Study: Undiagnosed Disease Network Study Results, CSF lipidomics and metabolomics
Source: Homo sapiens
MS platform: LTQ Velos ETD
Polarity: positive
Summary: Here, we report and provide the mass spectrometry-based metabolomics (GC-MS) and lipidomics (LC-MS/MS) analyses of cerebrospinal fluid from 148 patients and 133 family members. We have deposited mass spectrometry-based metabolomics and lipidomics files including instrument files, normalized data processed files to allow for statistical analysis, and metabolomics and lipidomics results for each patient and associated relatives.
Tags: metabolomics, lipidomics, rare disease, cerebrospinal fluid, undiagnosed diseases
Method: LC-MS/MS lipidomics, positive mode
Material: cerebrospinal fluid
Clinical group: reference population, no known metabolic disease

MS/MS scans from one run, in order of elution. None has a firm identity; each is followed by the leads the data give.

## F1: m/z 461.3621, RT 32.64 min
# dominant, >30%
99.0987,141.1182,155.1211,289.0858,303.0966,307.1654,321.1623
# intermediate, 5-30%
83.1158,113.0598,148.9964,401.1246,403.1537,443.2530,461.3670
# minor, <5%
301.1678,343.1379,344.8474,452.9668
Tentative composition C29H49O4+. This scan alone may not settle the call. Much of the strong signal is not assigned to this ion.

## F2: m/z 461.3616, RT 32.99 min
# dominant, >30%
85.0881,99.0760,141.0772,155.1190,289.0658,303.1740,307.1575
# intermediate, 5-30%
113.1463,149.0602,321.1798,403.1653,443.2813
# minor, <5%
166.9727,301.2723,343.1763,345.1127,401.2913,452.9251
Tentative composition C29H49O4+. This scan alone may not settle the call. Much of the strong signal is not assigned to this ion.

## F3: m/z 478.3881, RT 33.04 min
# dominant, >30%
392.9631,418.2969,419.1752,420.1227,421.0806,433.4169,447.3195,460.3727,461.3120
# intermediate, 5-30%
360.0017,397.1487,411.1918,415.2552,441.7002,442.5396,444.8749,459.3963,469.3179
Tentative composition C29H52NO4+. Much of the strong signal is not assigned to this ion.

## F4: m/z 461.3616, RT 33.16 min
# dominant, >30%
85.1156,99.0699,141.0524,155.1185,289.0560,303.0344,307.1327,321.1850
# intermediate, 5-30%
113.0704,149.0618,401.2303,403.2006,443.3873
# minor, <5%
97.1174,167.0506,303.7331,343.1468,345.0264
Tentative composition C29H49O4+. Another ion of the same compound would help confirm this. Much of the strong signal is not assigned to this ion.

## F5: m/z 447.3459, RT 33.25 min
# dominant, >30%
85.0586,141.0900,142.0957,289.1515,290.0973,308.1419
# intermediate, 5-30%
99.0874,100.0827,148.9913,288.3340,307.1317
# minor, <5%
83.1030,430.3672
Tentative composition C28H47O4+. Much of the strong signal is not assigned to this ion.

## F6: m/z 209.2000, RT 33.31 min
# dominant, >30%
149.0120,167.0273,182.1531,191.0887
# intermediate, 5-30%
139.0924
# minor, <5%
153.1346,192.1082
Tentative composition C13H25N2+. This scan alone may not settle the call. Much of the strong signal is not assigned to this ion.

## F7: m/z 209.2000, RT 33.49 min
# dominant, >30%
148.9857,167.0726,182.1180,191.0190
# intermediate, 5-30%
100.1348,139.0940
Tentative composition C13H25N2+. This scan alone may not settle the call. Much of the strong signal is not assigned to this ion.

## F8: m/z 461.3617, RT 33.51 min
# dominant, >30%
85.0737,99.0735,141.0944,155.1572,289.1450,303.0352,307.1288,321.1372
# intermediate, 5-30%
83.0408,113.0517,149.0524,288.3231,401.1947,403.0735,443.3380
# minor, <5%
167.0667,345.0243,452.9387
Tentative composition C29H49O4+. Another ion of the same compound would help confirm this. Much of the strong signal is not assigned to this ion.

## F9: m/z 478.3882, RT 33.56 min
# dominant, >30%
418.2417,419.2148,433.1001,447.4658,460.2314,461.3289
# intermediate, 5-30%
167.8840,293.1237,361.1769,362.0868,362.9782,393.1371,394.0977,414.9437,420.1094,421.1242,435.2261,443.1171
Tentative composition C29H52NO4+. This scan alone may not settle the call. Much of the strong signal is not assigned to this ion.

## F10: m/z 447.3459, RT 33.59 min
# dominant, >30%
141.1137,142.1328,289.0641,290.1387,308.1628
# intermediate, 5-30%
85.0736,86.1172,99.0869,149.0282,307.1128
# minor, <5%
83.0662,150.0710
Tentative composition C28H47O4+. This scan alone may not settle the call. Much of the strong signal is not assigned to this ion.

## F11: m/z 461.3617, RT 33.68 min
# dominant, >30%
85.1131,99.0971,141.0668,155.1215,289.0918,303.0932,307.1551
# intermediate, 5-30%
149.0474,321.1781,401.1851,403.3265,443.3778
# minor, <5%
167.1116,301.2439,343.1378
Tentative composition C29H49O4+. Another ion of the same compound would help confirm this. Much of the strong signal is not assigned to this ion.

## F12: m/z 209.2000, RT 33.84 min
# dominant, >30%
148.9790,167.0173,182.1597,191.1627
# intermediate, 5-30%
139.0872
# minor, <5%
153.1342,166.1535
Reads as siloxane background ion. This scan alone may not settle the call. (p = 0.89)

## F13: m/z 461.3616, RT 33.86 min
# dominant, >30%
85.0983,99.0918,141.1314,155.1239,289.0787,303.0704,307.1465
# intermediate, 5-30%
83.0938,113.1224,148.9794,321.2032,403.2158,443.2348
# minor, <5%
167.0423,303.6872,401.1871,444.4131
Tentative composition C29H49O4+. Another ion of the same compound would help confirm this. Much of the strong signal is not assigned to this ion.
